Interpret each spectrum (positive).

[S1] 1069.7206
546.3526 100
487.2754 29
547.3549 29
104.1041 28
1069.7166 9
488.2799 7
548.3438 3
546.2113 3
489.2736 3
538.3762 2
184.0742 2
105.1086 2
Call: Composition C52H108N2NaO14P2+; not identified further. Some main peaks are unassigned, so the spectrum may be mixed. It comes off at 386 s.

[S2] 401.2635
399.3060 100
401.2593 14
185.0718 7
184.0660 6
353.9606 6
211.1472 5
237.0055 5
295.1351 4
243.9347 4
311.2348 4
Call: Ion formula probably C25H37O4+. A better scan would help confirm this. Some main peaks are unassigned, so the spectrum may be mixed. It comes off at 411 s.

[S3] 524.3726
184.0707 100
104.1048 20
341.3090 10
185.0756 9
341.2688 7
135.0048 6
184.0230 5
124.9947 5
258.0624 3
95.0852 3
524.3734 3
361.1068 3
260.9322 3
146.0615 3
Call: Composition C26H55NO7P+; not identified further. A better scan would help confirm this. It comes off at 419 s.

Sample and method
Source given for the study: animalia
Mass spectrometer: maXis
Preparation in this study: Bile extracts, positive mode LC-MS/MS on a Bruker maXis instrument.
Method: positive mode LC-MS/MS, maXis
Material: bile
Project: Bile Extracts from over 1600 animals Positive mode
